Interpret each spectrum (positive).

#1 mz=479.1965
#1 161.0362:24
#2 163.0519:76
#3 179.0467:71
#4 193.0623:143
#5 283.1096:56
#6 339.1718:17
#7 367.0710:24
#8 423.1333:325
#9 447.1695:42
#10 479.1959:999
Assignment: Tentative composition C21H37O8P2+. Confidence 0.58. Retention 801 s.
Peak assignments: 161.0362 C6H10O3P+; 163.0519 C6H12O3P+; 179.0467 C6H12O4P+; 193.0623 C7H14O4P+; 283.1096 C14H20O4P+ loss of C7H17O4P; 339.1718 C18H28O4P+ loss of C3H9O4P; 367.0710 C13H21O8P2+ loss of C8H16; 423.1333 C17H29O8P2+ loss of C4H8; 447.1695 C20H33O7P2+ loss of CH4O; 479.1959 precursor

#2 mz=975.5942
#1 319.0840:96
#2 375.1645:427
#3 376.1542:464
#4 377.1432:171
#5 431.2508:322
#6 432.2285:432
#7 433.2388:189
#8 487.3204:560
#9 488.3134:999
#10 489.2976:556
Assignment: Tentative composition C58H87O8P2+. What was isolated is the M+2 isotope of that ion. Confidence 0.77. Retention 804 s.

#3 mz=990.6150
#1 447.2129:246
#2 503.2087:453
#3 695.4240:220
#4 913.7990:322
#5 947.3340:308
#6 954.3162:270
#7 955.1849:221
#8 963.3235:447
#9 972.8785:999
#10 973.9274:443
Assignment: Tentative composition C58H90NO8P2+. Another ion of the same compound would help confirm this. Retention 806 s.

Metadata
Organism or sample type: Homo sapiens
Mass spectrometer: LTQ Orbitrap Velos
Sample metadata: method: lipidomics LC-MS/MS, positive mode, C18 column, LTQ Orbitrap Velos; time: 0 h; strain: Calu-3; extract: MPLEx chloroform/methanol, organic phase (lipids); material: cultured lung cells, lipid extract; treatment: pandemic H1N1 influenza virus (Cal04)
Data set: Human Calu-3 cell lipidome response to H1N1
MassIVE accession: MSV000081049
